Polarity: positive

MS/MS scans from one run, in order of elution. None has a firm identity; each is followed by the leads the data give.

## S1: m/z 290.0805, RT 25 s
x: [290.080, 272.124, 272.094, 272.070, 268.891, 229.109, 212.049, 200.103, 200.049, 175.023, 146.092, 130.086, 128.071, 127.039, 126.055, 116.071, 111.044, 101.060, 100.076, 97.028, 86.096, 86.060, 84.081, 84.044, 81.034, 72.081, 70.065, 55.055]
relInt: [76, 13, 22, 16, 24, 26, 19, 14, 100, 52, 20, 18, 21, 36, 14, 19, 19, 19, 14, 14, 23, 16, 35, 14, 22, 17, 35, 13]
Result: Ranked ion formulas (unconfirmed): C10H16N3O5S+ (86% of fragment height). Top candidate: [M+H]+ of C10H15N3O5S. Assuming C10H16N3O5S+: fragment formulas: 272.070 C10H14N3O4S+, 212.049 C8H10N3O2S+, 200.103 C8H14N3O3+, 200.049 C7H10N3O2S+, 146.092 C5H12N3O2+, 130.086 C6H12NO2+, 128.071 C6H10NO2+, 127.039 C6H7O3+, 126.055 C6H8NO2+, 116.071 C5H10NO2+, 111.044 C6H7O2+, 101.060 C5H9O2+, 100.076 C5H10NO+, 97.028 C5H5O2+, 86.096 C5H12N+, 86.060 C4H8NO+, 84.081 C5H10N+, 84.044 C4H6NO+, 81.034 C5H5O+, 72.081 C4H10N+, 70.065 C4H8N+, 55.055 C4H7+. Mass differences fit H2O to 272.070.

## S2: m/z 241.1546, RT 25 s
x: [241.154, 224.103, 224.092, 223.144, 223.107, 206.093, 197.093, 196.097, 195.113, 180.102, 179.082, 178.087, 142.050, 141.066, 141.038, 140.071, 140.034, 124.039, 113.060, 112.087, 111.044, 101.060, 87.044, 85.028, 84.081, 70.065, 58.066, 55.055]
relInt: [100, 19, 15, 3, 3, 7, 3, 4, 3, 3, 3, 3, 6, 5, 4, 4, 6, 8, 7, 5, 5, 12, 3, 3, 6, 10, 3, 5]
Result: Best ion formula, uncertain: C12H21N2O3+. This scan alone may not settle the call. Confidence 0.88.
Assigned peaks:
- 241.154 C12H21N2O3+ precursor
- 223.144 C12H19N2O2+
- 197.093 C9H13N2O3+
- 196.097 C10H14NO3+
- 195.113 C10H15N2O2+
- 180.102 C10H14NO2+
- 179.082 C9H11N2O2+
- 178.087 C10H12NO2+
- 142.050 C6H8NO3+
- 141.066 C6H9N2O2+
- 140.071 C7H10NO2+
- 140.034 C6H6NO3+
- 124.039 C6H6NO2+
- 113.060 C6H9O2+
- 111.044 C6H7O2+
- 101.060 C5H9O2+
- 87.044 C4H7O2+
- 85.028 C4H5O2+
- 84.081 C5H10N+
- 70.065 C4H8N+
- 58.066 C3H8N+
- 55.055 C4H7+

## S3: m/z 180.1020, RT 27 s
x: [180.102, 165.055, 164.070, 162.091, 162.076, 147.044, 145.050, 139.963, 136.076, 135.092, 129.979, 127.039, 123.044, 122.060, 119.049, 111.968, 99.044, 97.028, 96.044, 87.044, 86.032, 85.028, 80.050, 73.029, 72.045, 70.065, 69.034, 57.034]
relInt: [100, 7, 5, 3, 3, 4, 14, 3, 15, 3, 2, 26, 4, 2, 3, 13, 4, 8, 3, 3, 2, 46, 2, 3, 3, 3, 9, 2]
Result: Low-mass fragments fit 136.076 C8H10NO+, 135.092 C8H11N2+, 123.044 C7H7O2+, 99.044 C5H7O2+, 97.028 C5H5O2+, 96.044 C5H6NO+, 87.044 C4H7O2+, 85.028 C4H5O2+, 73.029 C3H5O2+, 72.045 C3H6NO+, 70.065 C4H8N+, 69.034 C4H5O+. Often a marker: 136.076 (tyrosine immonium); isomers are possible.

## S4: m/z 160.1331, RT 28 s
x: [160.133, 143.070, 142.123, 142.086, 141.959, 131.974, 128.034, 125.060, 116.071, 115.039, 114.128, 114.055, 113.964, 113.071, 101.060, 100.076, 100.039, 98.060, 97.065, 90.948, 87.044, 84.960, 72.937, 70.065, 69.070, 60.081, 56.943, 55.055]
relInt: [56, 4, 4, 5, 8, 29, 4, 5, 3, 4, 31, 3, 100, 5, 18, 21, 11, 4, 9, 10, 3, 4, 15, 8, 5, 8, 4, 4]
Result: Composition C8H18NO2+; not identified further. Much of the strong signal is not assigned to this ion.

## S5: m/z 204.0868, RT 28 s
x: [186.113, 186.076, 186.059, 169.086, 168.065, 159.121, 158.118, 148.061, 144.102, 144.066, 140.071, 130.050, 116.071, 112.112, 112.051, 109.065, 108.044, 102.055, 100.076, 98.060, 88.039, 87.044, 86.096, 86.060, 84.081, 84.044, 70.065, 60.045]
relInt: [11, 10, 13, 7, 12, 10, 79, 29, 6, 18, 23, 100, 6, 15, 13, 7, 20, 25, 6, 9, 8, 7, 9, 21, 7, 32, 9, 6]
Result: Tentatively 2-(propanoylamino)pentanedioic acid, CCC(=O)NC(CCC(=O)O)C(=O)O or a related isomer (C8H13NO5, [M+H]+). Class: Carboxylic acids and derivatives. Confidence 0.58.
Assigned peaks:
- 186.076 C8H12NO4+
- 168.065 C8H10NO3+
- 148.061 C5H10NO4+
- 144.066 C6H10NO3+
- 140.071 C7H10NO2+
- 130.050 C5H8NO3+
- 116.071 C5H10NO2+
- 109.065 C7H9O+
- 108.044 C6H6NO+
- 102.055 C4H8NO2+
- 100.076 C5H10NO+
- 98.060 C5H8NO+
- 88.039 C3H6NO2+
- 87.044 C4H7O2+
- 86.096 C5H12N+
- 86.060 C4H8NO+
- 84.081 C5H10N+
- 84.044 C4H6NO+
- 70.065 C4H8N+
- 60.045 C2H6NO+
Structure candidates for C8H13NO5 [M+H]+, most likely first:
- 2-(propanoylamino)pentanedioic acid, CCC(=O)NC(CCC(=O)O)C(=O)O (41%)
- other (59%)

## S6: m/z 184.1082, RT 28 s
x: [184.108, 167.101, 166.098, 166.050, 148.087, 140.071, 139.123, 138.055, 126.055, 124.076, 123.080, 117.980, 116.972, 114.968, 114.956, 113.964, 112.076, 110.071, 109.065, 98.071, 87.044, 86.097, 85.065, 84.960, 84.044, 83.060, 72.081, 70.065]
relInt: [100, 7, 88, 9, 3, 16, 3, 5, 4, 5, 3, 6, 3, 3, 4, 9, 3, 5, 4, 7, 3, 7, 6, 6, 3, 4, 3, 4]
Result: Best ion formula, uncertain: C8H14N3O2+. Confidence 0.63.
Assigned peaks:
- 184.108 C8H14N3O2+ precursor
- 166.098 C8H12N3O+
- 140.071 C7H10NO2+
- 138.055 C7H8NO2+
- 126.055 C6H8NO2+
- 124.076 C7H10NO+
- 110.071 C5H8N3+
- 109.065 C7H9O+
- 98.071 C4H8N3+
- 86.097 C5H12N+
- 85.065 C5H9O+
- 83.060 C4H7N2+
- 70.065 C4H8N+

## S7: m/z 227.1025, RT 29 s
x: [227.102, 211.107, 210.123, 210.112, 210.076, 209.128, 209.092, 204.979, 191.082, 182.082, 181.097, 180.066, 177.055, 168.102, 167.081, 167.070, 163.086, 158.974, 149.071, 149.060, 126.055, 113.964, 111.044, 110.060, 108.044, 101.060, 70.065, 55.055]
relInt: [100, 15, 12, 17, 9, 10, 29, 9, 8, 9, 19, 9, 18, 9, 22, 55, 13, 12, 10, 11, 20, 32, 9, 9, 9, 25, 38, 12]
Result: Ion C10H15N2O4+, likely [M+H]+ of C10H14N2O4; structure open. Confidence 0.84.
Assigned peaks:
- 227.102 C10H15N2O4+ precursor
- 210.076 C10H12NO4+
- 209.092 C10H13N2O3+
- 191.082 C10H11N2O2+
- 182.082 C9H12NO3+
- 181.097 C9H13N2O2+
- 180.066 C9H10NO3+
- 168.102 C9H14NO2+
- 167.081 C8H11N2O2+
- 167.070 C9H11O3+
- 163.086 C9H11N2O+
- 149.071 C8H9N2O+
- 149.060 C9H9O2+
- 126.055 C6H8NO2+
- 111.044 C6H7O2+
- 110.060 C6H8NO+
- 108.044 C6H6NO+
- 101.060 C5H9O2+
- 70.065 C4H8N+
- 55.055 C4H7+
Structure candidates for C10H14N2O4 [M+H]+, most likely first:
- Cyclo(Pro-Glu), O=C(O)CCC1NC(=O)C2CCCN2C1=O (19%)
- O=C(O)CCC1C=NC(CCC(=O)O)C=N1 (9%)
- Carbidopa, CC(Cc1ccc(O)c(O)c1)(NN)C(=O)O (6%)
- Pelopurin B, O=C1N2CCCC2(O)C(=O)N2CCCC12O (5%)
- other (61%)

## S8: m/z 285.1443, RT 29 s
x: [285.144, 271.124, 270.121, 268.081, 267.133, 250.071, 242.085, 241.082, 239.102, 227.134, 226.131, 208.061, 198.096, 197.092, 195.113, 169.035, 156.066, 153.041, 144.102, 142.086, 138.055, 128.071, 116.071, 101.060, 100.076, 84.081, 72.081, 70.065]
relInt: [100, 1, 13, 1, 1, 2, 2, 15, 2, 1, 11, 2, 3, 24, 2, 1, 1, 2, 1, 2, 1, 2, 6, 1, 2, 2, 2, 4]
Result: [M+H]+ of C13H20N2O5, probably Palythene, CC=CN=C1CC(O)(CO)CC(NCC(=O)O)=C1OC. Class: Carboxylic acids and derivatives. Confidence 0.70.
Assigned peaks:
- 285.144 C13H21N2O5+ precursor
- 270.121 C12H18N2O5+•
- 241.082 C10H13N2O5+
- 239.102 C11H15N2O4+
- 226.131 C11H18N2O3+•
- 208.061 C10H10NO4+
- 197.092 C9H13N2O3+
- 195.113 C10H15N2O2+
- 156.066 C7H10NO3+
- 144.102 C7H14NO2+
- 142.086 C7H12NO2+
- 138.055 C7H8NO2+
- 128.071 C6H10NO2+
- 116.071 C5H10NO2+
- 101.060 C5H9O2+
- 100.076 C5H10NO+
- 84.081 C5H10N+
- 72.081 C4H10N+
- 70.065 C4H8N+
Structure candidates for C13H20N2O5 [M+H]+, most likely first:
- Palythene, CC=CN=C1CC(O)(CO)CC(NCC(=O)O)=C1OC (70%)
- COC1=C(NCC(=O)O)CCCCCC1=NCC(=O)O (4%)
- other (26%)

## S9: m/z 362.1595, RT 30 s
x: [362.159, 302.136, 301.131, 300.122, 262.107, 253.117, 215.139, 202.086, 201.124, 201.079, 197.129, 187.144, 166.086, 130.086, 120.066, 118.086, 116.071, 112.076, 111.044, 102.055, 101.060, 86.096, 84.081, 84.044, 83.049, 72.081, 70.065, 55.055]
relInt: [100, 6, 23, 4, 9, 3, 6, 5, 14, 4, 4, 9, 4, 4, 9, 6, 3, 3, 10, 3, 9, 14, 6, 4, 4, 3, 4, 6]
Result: Low-mass fragments fit 130.086 C6H12NO2+, 120.066 C4H10NO3+, 118.086 C5H12NO2+, 116.071 C5H10NO2+, 112.076 C6H10NO+, 111.044 C6H7O2+, 102.055 C4H8NO2+, 101.060 C5H9O2+, 86.096 C5H12N+, 84.081 C5H10N+, 84.044 C4H6NO+, 83.049 C5H7O+, 72.081 C4H10N+, 70.065 C4H8N+, 55.055 C4H7+. Often a marker: 86.096 (leucine or isoleucine immonium), 84.081 (lysine or pipecolate immonium), 84.044 (glutamate or glutamine fragment); isomers are possible.

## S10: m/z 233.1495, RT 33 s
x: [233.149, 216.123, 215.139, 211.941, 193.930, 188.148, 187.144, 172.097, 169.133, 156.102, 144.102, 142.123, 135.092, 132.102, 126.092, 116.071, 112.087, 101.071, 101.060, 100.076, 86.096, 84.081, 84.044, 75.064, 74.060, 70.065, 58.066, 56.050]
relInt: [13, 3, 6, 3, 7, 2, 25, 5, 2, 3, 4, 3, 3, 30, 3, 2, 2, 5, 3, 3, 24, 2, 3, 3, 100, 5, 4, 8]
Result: Ion C10H21N2O4+, likely [M+H]+ of C10H20N2O4; structure open. Class: Carboxylic acids and derivatives. Confidence 0.96.
Assigned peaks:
- 233.149 C10H21N2O4+ precursor
- 215.139 C10H19N2O3+
- 187.144 C9H19N2O2+
- 172.097 C8H14NO3+
- 132.102 C6H14NO2+
- 101.071 C4H9N2O+
- 86.096 C5H12N+
- 74.060 C3H8NO+
- 70.065 C4H8N+
- 56.050 C3H6N+
Structure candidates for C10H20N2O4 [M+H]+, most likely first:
- Threonylleucine, CC(C)CC(NC(=O)C(N)C(C)O)C(=O)O (30%)
- Thr-Ile, CCC(C)C(NC(=O)C(N)C(C)O)C(=O)O (10%)
- other (60%)

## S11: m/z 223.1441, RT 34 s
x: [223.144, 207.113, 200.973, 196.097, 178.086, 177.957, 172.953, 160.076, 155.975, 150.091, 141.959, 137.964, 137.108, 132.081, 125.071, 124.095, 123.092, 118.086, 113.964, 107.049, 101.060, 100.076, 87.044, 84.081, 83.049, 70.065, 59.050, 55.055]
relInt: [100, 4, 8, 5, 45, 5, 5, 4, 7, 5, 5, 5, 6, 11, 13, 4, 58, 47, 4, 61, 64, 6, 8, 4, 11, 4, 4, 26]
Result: Best ion formula, uncertain: C12H19N2O2+. Confidence 0.87.
Assigned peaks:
- 223.144 C12H19N2O2+ precursor
- 207.113 C11H15N2O2+
- 178.086 C10H12NO2+
- 160.076 C10H10NO+
- 150.091 C9H12NO+
- 137.108 C8H13N2+
- 132.081 C9H10N+
- 125.071 C6H9N2O+
- 123.092 C7H11N2+
- 118.086 C5H12NO2+
- 107.049 C7H7O+
- 101.060 C5H9O2+
- 100.076 C5H10NO+
- 87.044 C4H7O2+
- 84.081 C5H10N+
- 83.049 C5H7O+
- 70.065 C4H8N+
- 59.050 C3H7O+
- 55.055 C4H7+

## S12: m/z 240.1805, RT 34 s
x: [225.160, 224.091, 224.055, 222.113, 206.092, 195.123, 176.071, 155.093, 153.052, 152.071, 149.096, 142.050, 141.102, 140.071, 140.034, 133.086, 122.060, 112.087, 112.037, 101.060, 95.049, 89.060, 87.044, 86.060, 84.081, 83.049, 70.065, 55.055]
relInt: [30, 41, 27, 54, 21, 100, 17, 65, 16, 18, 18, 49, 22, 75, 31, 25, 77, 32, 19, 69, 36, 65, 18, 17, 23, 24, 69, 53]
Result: Composition C10H26NO5+; not identified further. This scan alone may not settle the call.

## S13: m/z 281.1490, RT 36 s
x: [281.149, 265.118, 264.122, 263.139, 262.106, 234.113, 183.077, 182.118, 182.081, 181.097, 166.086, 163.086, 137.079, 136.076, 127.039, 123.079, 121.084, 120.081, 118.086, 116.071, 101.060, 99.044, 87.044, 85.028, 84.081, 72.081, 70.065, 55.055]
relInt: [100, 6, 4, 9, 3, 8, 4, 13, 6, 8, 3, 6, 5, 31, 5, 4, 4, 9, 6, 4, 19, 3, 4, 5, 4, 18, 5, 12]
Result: [M+H]+ of C14H20N2O4; probably Val-Tyr, CC(C)C(N)C(=O)NC(Cc1ccc(O)cc1)C(=O)O or a near isomer. Class: Carboxylic acids and derivatives. Confidence 0.71.
Assigned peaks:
- 281.149 C14H21N2O4+ precursor
- 265.118 C13H17N2O4+
- 264.122 C14H18NO4+
- 263.139 C14H19N2O3+
- 234.113 C13H16NO3+
- 183.077 C8H11N2O3+
- 182.118 C10H16NO2+
- 182.081 C9H12NO3+
- 181.097 C9H13N2O2+
- 166.086 C9H12NO2+
- 163.086 C9H11N2O+
- 136.076 C8H10NO+
- 127.039 C6H7O3+
- 120.081 C8H10N+
- 118.086 C5H12NO2+
- 116.071 C5H10NO2+
- 101.060 C5H9O2+
- 99.044 C5H7O2+
- 87.044 C4H7O2+
- 85.028 C4H5O2+
- 84.081 C5H10N+
- 72.081 C4H10N+
- 70.065 C4H8N+
- 55.055 C4H7+
Structure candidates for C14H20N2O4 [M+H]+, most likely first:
- Val-Tyr, CC(C)C(N)C(=O)NC(Cc1ccc(O)cc1)C(=O)O (11%)
- other (89%)

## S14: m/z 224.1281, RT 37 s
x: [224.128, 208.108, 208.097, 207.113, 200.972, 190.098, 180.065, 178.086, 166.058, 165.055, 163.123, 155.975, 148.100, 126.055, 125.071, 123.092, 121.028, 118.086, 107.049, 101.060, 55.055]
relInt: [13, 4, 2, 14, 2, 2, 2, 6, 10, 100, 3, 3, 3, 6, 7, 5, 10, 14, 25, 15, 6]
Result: Best ion formula, uncertain: C12H18NO3+. Confidence 0.90.
Assigned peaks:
- 224.128 C12H18NO3+ precursor
- 178.086 C10H12NO2+
- 165.055 C9H9O3+
- 126.055 C6H8NO2+
- 121.028 C7H5O2+
- 118.086 C5H12NO2+
- 107.049 C7H7O+
- 101.060 C5H9O2+
- 55.055 C4H7+

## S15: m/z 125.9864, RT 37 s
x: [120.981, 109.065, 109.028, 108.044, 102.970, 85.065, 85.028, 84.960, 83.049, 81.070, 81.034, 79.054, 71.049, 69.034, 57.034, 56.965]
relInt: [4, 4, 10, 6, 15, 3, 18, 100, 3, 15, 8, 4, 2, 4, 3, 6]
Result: Probably not a sample metabolite as such: calcium adduct ion, CaC3H4NO2+. Confidence 0.65.

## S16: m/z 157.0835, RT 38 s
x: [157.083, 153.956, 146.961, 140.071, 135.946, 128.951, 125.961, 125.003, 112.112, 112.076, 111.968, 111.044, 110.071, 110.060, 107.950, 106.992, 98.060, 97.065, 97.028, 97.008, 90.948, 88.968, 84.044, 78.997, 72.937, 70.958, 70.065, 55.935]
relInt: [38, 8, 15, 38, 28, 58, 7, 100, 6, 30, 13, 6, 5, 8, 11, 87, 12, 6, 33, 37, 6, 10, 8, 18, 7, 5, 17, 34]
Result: Low-mass fragments fit 112.076 C6H10NO+, 111.044 C6H7O2+, 110.071 C5H8N3+, 110.060 C6H8NO+, 98.060 C5H8NO+, 97.028 C5H5O2+, 84.044 C4H6NO+.

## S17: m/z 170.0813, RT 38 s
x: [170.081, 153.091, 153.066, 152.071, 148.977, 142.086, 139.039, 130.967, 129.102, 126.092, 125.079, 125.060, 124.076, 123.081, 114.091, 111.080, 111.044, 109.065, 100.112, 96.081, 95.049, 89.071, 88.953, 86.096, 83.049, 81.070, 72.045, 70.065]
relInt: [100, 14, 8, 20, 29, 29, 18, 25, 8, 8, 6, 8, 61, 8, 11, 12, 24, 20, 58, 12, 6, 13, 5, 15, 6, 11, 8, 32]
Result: Composition C8H12NO3+; not identified further. This scan alone may not settle the call. Confidence 0.97.
Assigned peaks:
- 170.081 C8H12NO3+ precursor
- 152.071 C8H10NO2+
- 142.086 C7H12NO2+
- 139.039 C7H7O3+
- 126.092 C7H12NO+
- 125.060 C7H9O2+
- 124.076 C7H10NO+
- 114.091 C6H12NO+
- 111.080 C7H11O+
- 111.044 C6H7O2+
- 109.065 C7H9O+
- 96.081 C6H10N+
- 95.049 C6H7O+
- 86.096 C5H12N+
- 83.049 C5H7O+
- 81.070 C6H9+
- 72.045 C3H6NO+
- 70.065 C4H8N+

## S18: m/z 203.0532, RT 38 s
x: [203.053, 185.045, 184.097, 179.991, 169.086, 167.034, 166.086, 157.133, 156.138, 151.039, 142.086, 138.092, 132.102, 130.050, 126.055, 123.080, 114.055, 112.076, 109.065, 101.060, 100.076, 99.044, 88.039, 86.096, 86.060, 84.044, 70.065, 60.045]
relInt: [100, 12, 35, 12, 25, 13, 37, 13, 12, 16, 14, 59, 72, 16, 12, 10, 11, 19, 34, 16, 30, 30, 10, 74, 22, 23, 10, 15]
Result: Best ion formula, uncertain: C7H8N4NaO2+. Another ion of the same compound would help confirm this.

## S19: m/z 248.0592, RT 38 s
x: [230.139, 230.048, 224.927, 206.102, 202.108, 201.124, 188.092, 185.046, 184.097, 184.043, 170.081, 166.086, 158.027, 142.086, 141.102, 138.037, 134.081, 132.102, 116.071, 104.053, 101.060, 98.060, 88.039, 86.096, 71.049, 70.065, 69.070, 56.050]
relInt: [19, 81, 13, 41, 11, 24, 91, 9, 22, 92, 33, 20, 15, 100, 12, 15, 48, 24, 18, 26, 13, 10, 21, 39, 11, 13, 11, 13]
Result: Ion C9H14NO5S+, likely [M+H]+ of C9H13NO5S; structure open. Class: Carboxylic acids and derivatives. Confidence 0.88.
Assigned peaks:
- 230.048 C9H12NO4S+
- 188.092 C8H14NO4+
- 184.097 C9H14NO3+
- 184.043 C8H10NO2S+
- 170.081 C8H12NO3+
- 166.086 C9H12NO2+
- 158.027 C6H8NO2S+
- 142.086 C7H12NO2+
- 138.037 C7H8NS+
- 134.081 C5H12NO3+
- 132.102 C6H14NO2+
- 116.071 C5H10NO2+
- 104.053 C4H10NS+
- 101.060 C5H9O2+
- 98.060 C5H8NO+
- 88.039 C3H6NO2+
- 86.096 C5H12N+
- 71.049 C4H7O+
- 70.065 C4H8N+
- 69.070 C5H9+
- 56.050 C3H6N+
Structure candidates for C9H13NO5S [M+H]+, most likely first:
- CSCCC(NC(=O)C=CC(=O)O)C(=O)O (35%)
- other (65%)
